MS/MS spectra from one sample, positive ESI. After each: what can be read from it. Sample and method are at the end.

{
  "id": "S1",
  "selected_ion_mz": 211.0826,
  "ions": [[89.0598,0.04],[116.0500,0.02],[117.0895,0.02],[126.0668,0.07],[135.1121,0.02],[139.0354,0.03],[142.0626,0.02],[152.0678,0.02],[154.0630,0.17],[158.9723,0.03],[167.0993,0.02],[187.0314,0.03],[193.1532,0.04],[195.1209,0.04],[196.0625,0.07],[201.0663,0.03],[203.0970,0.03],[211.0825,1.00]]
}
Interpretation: Composition C8H11N4O3+; not identified further. tR 121 s.

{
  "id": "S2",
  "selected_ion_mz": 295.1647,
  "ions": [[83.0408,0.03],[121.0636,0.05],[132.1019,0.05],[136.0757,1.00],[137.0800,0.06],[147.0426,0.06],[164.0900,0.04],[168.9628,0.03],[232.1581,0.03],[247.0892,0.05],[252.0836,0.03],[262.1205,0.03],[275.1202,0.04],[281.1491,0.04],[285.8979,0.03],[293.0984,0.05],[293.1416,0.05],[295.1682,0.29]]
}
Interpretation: Tentatively H-Tyr-Leu-OH, CC(C)CC(NC(=O)C(N)Cc1ccc(O)cc1)C(=O)O or a related isomer (C15H22N2O4, [M+H]+). Class: Carboxylic acids and derivatives. tR 129 s.
Fragment ions: 136.0757 C8H10NO+ | 132.1019 C6H14NO2+ | 121.0636 C8H9O+

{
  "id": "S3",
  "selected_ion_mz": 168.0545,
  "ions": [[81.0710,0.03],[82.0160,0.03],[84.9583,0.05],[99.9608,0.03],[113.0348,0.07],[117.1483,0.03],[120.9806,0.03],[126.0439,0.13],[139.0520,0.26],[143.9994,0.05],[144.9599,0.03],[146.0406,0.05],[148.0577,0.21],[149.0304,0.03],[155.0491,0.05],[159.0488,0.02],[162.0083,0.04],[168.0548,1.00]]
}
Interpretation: Losses from the precursor: C2H2O to 126.0439. tR 134 s.

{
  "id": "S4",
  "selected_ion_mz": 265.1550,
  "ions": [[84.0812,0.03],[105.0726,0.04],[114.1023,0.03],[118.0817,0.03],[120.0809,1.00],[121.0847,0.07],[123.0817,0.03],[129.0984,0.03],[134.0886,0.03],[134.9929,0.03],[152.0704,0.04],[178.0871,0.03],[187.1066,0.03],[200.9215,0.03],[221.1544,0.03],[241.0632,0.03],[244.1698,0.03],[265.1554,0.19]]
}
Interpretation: Ion C14H21N2O3+, likely [M+H]+ of C14H20N2O3; structure open. This scan alone may not settle the call. tR 130 s.
Fragment ions: 265.1554 precursor | 152.0704 C8H10NO2+ | 120.0809 C8H10N+

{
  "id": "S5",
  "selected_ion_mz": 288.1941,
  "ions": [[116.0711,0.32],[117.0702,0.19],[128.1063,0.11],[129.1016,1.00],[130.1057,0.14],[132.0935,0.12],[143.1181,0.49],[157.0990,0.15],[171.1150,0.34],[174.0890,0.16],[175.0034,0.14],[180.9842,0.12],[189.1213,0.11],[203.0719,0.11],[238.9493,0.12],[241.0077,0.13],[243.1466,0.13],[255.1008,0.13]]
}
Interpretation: Small ions: 117.0702 C9H9+, 116.0711 C5H10NO2+. tR 138 s.

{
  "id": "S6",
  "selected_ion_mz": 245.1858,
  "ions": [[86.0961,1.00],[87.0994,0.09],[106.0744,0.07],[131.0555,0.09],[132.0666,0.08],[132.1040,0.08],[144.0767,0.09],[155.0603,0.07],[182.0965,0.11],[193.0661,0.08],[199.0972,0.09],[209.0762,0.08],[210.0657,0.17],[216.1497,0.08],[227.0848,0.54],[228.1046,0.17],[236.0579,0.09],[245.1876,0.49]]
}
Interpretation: Tentatively Leucylleucine, CC(C)CC(N)C(=O)NC(CC(C)C)C(=O)O or a related isomer (C12H24N2O3, [M+H]+). Class: Carboxylic acids and derivatives. tR 147 s.
Fragment ions: 245.1876 precursor | 86.0961 C5H12N+
Possible structures for C12H24N2O3 [M+H]+ (probability): Leucylleucine, CC(C)CC(N)C(=O)NC(CC(C)C)C(=O)O, p=0.17 | H-Leu-Ile-OH, CCC(C)C(NC(=O)C(N)CC(C)C)C(=O)O, p=0.06 | 2-[[(2S)-2-amino-4-methylpentanoyl]amino]hexanoic acid, CCCCC(NC(=O)C(N)CC(C)C)C(=O)O, p=0.05 | none of these, p=0.72

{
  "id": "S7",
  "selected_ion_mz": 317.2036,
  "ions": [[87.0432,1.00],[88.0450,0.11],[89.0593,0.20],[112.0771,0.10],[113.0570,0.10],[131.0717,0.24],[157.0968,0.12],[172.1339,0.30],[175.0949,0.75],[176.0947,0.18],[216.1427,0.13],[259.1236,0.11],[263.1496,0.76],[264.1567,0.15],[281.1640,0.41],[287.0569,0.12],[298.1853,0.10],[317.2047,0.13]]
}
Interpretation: Small ions: 89.0593 C4H9O2+, 87.0432 C4H7O2+. Possible markers: 89.0593 (polyethylene glycol unit). tR 125 s.

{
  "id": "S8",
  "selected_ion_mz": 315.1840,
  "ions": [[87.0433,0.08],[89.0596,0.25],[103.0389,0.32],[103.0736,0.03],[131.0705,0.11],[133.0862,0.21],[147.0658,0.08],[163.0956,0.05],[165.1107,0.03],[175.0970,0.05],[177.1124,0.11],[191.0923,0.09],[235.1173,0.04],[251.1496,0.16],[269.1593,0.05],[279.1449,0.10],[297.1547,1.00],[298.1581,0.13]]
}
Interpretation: Reads as magnesium adduct ion (MgC15H31O3S+). tR 135 s.

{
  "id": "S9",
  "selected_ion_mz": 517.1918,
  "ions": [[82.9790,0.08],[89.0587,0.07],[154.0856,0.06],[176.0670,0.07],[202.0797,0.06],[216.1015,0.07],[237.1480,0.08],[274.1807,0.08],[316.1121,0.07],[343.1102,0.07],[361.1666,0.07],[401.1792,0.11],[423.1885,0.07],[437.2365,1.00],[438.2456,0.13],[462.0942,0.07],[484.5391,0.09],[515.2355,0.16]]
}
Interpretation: Losses from the precursor: SO3 to 437.2365. Small ions: 89.0587 C4H9O2+. tR 149 s.

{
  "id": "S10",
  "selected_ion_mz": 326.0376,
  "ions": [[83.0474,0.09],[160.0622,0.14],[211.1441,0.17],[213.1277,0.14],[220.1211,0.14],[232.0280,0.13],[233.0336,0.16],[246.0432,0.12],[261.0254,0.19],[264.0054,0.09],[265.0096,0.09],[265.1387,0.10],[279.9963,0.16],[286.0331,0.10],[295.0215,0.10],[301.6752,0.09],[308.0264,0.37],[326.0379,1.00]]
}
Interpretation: Likely Urothion, CSc1c(C(O)CO)sc2nc3nc(N)[nH]c(=O)c3nc12 (C11H11N5O3S2, [M+H]+). tR 125 s.

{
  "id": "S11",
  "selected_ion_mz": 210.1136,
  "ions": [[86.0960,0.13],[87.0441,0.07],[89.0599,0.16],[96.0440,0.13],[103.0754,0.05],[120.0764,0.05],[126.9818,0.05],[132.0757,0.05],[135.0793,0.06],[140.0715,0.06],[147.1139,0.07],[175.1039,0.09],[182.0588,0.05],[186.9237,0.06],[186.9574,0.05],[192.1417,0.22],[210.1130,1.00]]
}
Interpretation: Tentative composition C11H16NO3+. This scan alone may not settle the call. tR 126 s.

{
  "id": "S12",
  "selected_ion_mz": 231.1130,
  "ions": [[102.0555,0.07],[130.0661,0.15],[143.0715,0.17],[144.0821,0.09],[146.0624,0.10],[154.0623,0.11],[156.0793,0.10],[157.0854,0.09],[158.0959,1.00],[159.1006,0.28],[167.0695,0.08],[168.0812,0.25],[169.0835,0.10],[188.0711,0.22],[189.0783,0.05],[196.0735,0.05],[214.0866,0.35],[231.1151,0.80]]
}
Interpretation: Ranked ion formulas (unconfirmed): C13H15N2O2+, score 0.94. Top candidate: [M+H]+ of C13H14N2O2. Assuming C13H15N2O2+: fragment formulas: 214.0866 C13H12NO2+, 188.0711 C11H10NO2+, 168.0812 C12H10N+, 158.0959 C11H12N+, 102.0555 C4H8NO2+. Losses from the precursor: NH3 to 214.0866. tR 135 s.

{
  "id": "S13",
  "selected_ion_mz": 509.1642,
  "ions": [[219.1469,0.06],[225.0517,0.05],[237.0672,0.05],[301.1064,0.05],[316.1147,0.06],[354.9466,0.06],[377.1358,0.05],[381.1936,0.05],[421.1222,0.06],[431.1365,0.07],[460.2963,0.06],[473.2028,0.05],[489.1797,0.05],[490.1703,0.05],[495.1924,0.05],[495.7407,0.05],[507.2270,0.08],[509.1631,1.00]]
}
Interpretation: Tentative composition C22H30NaO12+. This scan alone may not settle the call. tR 140 s.

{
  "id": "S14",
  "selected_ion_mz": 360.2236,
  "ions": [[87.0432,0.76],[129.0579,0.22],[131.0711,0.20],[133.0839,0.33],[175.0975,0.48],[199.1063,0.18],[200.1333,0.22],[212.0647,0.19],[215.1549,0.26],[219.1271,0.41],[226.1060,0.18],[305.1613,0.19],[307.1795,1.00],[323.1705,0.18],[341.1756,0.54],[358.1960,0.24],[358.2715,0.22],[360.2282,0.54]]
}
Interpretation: Small ions: 87.0432 C4H7O2+. tR 137 s.

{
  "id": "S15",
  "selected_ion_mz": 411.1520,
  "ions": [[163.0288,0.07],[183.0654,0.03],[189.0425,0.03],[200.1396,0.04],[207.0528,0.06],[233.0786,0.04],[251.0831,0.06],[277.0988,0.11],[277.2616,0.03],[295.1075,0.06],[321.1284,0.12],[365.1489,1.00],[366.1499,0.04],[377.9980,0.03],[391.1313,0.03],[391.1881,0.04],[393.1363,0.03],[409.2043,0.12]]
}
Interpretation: Tentative composition C22H23N2O6+. This scan alone may not settle the call. tR 144 s.
Fragment ions: 365.1489 C21H21N2O4+ loss of CH2O2 | 295.1075 C17H15N2O3+
Possible structures for C22H22N2O6 [M+H]+ (probability): COc1cccc(C2NC(Cc3ccccc3)(C(=O)O)C3C(=O)N(C)C(=O)C23)c1O, p=0.10 | CCC1(C(=O)O)NC(c2cccc(OC)c2O)C2C(=O)N(c3ccccc3)C(=O)C21, p=0.09 | none of these, p=0.81

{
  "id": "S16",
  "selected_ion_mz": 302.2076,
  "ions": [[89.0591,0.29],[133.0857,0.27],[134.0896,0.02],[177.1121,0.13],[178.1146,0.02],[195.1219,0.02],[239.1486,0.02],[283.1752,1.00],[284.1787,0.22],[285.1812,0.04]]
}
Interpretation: Reads as magnesium adduct ion (MgC16H31O2Na+). tR 132 s.

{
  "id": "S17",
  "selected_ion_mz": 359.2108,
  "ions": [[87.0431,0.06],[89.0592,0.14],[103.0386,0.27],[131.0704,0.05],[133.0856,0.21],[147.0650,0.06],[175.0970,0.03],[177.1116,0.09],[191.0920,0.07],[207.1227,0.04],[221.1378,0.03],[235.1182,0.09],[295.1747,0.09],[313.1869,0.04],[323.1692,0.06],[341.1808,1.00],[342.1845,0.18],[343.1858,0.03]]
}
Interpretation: Reads as magnesium adduct ion (MgC17H35O4S+). tR 145 s.

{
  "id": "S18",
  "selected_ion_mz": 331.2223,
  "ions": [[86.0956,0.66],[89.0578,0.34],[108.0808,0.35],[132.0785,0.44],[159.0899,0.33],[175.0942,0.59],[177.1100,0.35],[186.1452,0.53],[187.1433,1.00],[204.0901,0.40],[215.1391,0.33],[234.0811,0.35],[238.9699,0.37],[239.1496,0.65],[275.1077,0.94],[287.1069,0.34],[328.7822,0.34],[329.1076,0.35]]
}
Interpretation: Small ions: 108.0808 C7H10N+, 86.0956 C5H12N+. tR 138 s.

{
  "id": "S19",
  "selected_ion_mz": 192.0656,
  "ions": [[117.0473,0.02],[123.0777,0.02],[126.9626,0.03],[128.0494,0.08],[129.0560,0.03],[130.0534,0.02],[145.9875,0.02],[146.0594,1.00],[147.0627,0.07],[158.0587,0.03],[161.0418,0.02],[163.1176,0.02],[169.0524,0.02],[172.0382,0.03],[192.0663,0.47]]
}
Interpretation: Ion C10H10NO3+, likely [M+H]+ of C10H9NO3; structure open. This scan alone may not settle the call. tR 147 s.
Fragment ions: 192.0663 precursor | 146.0594 C9H8NO+ loss of CH2O2 | 128.0494 C9H6N+ loss of CH2O2 + H2O
Possible structures for C10H9NO3 [M+H]+ (probability): (2-oxo-2,3-dihydro-1H-indol-3-yl)acetic acid, O=C(O)CC1C(O)=Nc2ccccc21, p=0.20 | 3-oxo-2,4-dihydro-1H-quinoline-2-carboxylic acid, O=C(O)C1Nc2ccccc2CC1=O, p=0.06 | 2-oxo-1,2,3,4-tetrahydroquinoline-4-carboxylic acid, O=C(O)C1CC(O)=Nc2ccccc21, p=0.03 | 5-hydroxyindole-3-acetic acid, O=C(O)Cc1c[nH]c2ccc(O)cc12, p=0.03 | none of these, p=0.68

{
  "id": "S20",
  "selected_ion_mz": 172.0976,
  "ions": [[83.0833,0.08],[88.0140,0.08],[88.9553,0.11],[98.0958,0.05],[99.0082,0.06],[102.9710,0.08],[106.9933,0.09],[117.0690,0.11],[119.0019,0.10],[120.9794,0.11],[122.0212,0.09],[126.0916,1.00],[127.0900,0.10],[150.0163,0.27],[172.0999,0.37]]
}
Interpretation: Ion C8H14NO3+, likely [M+H]+ of C8H13NO3; structure open. tR 138 s.
Fragment ions: 126.0916 C7H12NO+ loss of CH2O2 | 99.0082 C4H3O3+ loss of C4H11N | 98.0958 C6H12N+ loss of C2H2O3
Possible structures for C8H13NO3 [M+H]+ (probability): Levetiracetam acid, CCC(C(=O)O)N1CCCC1=O, p=0.38 | none of these, p=0.62

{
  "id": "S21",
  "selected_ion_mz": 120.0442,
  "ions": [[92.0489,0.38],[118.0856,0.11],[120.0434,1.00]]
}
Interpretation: Ion C7H6NO+, likely [M+H]+ of C7H5NO; structure open. This scan alone may not settle the call. tR 131 s.
Fragment ions: 120.0434 precursor | 92.0489 C6H6N+ loss of CO
Possible structures for C7H5NO [M+H]+ (probability): 2-Hydroxybenzonitrile, N#Cc1ccccc1O, p=0.30 | Anthranil, c1ccc2nocc2c1, p=0.07 | Benzisoxazole, c1ccc2oncc2c1, p=0.07 | none of these, p=0.56

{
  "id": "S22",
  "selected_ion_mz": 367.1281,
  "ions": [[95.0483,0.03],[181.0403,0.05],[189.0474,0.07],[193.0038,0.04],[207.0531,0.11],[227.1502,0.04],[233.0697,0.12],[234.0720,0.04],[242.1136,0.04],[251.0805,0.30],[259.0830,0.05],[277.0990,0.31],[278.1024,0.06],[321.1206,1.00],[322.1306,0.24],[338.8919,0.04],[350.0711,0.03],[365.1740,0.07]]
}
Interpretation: Tentative composition C20H19N2O5+. This scan alone may not settle the call. tR 132 s.
Fragment ions: 322.1306 C19H18N2O3+• | 321.1206 C19H17N2O3+ loss of CH2O2 | 251.0805 C15H11N2O2+ | 233.0697 C15H9N2O+ | 207.0531 C10H9NO4+•

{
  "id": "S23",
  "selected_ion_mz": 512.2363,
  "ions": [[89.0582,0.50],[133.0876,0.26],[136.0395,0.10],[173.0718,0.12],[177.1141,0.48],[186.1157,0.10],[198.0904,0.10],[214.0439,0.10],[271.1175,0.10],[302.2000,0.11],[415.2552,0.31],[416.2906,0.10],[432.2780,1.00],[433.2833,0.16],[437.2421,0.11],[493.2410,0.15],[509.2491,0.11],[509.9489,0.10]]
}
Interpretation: Tentative composition C18H42NO13S+. This scan alone may not settle the call. tR 149 s.

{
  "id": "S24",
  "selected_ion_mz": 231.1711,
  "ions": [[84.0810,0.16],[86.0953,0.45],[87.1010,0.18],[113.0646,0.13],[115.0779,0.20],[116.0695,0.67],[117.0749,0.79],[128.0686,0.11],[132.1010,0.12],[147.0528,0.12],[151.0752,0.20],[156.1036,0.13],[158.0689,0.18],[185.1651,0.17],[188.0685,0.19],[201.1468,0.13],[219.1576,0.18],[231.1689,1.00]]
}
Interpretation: Tentative composition C11H23N2O3+. tR 119 s.

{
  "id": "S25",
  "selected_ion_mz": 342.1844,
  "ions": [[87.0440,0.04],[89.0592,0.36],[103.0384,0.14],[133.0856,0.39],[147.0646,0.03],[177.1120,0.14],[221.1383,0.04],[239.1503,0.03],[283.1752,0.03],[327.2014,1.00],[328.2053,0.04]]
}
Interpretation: Reads as magnesium adduct ion (MgC18H28N3S+). tR 145 s.

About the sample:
Species: Homo sapiens
Mass spectrometer: maXis
Study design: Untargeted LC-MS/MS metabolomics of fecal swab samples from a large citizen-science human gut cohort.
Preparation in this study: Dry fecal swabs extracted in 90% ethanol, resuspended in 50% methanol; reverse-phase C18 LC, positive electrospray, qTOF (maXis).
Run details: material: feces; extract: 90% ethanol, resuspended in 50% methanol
Data set: AmericanGut3K dataset
